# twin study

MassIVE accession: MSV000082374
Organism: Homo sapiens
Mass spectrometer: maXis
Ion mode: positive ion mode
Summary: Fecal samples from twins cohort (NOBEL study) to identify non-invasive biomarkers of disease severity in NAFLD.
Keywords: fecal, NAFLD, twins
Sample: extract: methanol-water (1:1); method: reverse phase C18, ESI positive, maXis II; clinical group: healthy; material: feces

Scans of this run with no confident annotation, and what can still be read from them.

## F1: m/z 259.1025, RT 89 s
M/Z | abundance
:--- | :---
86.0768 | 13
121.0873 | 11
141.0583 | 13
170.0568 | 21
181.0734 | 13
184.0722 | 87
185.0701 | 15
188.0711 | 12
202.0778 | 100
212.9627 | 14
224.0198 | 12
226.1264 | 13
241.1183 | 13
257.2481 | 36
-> Unknown.

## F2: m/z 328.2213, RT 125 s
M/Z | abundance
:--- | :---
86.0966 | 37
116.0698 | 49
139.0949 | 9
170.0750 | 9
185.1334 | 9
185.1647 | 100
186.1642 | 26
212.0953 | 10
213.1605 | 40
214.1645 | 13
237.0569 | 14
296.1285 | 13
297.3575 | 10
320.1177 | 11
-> Ion C16H30N3O4+, likely [M+H]+ of C16H29N3O4; structure open. A better scan would help confirm this. Estimated probability 0.73.
Peak formulas, by exact mass: 86.0966: C5H12N+; 116.0698: C5H10NO2+; 185.1647: C10H21N2O+ (loss of C6H9NO3)
Chance of each structure for C16H29N3O4 [M+H]+: Ile-Val-Pro, CCC(C)C(N)C(=O)NC(C(=O)N1CCCC1C(=O)O)C(C)C (13%); Leu-Val-Pro, CC(C)CC(N)C(=O)NC(C(=O)N1CCCC1C(=O)O)C(C)C (12%); Val-Leu-Pro, CC(C)CC(NC(=O)C(N)C(C)C)C(=O)N1CCCC1C(=O)O (11%); Val-Ile-Pro, CCC(C)C(NC(=O)C(N)C(C)C)C(=O)N1CCCC1C(=O)O (8%); other (56%)

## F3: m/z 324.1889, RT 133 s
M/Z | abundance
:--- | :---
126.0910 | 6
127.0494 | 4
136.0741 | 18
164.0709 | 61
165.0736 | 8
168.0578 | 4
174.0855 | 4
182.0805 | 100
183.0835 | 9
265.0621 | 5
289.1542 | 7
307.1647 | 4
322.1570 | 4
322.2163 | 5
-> Best ion formula, uncertain: C16H26N3O4+. Estimated probability 0.76.
Peak formulas, by exact mass: 126.0910: C7H12NO+ (loss of C9H14N2O3); 127.0494: C5H7N2O2+ (loss of C11H19NO2); 164.0709: C9H10NO2+ (loss of C7H16N2O2); 182.0805: C9H12NO3+ (loss of C7H14N2O); 289.1542: C16H21N2O3+ (loss of H2O + NH3); 307.1647: C16H23N2O4+ (loss of NH3)

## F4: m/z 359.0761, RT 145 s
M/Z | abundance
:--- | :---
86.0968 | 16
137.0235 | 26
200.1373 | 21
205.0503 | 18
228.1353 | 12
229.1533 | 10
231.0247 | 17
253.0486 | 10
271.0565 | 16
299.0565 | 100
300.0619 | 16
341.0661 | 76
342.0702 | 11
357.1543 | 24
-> Mass differences fit H2O to 341.0661. By mass alone: 86.0968 C5H12N+. Commonly read as 86.0968 (leucine or isoleucine immonium), though other structures fit.

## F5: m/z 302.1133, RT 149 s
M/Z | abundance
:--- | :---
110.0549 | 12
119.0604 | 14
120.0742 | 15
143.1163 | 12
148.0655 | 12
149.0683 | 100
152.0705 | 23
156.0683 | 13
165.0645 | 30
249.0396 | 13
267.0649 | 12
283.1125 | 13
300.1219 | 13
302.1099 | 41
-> Ion C15H16N3O4+, likely [M+H]+ of C15H15N3O4; structure open. Estimated probability 0.80.
Peak formulas, by exact mass: 119.0604: C7H7N2+ (loss of C8H9NO4); 152.0705: C8H10NO2+ (loss of C7H6N2O2); 156.0683: C10H8N2+•; 165.0645: C8H9N2O2+ (loss of C7H7NO2); 302.1099: C15H16N3O4+ precursor

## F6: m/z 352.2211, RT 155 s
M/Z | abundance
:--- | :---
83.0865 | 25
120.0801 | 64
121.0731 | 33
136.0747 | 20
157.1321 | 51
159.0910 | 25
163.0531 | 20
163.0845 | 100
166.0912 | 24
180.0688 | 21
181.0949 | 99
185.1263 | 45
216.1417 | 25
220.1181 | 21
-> By mass alone: 159.0910 C10H11N2+, 120.0801 C8H10N+. Commonly read as 159.0910 (tryptophan immonium), 120.0801 (phenylalanine immonium), though other structures fit.

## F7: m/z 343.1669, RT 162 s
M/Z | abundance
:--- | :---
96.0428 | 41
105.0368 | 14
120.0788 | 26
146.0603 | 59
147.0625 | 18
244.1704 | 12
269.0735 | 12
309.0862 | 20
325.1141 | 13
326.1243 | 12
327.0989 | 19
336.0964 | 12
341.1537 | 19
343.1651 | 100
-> Best ion formula, uncertain: C19H23N2O4+. A better scan would help confirm this.

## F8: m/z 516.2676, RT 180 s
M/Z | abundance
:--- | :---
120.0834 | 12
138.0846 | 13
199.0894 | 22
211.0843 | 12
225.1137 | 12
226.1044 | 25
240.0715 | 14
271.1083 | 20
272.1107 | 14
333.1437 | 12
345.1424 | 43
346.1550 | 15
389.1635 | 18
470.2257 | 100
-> Mass differences fit C2H6O to 470.2257.
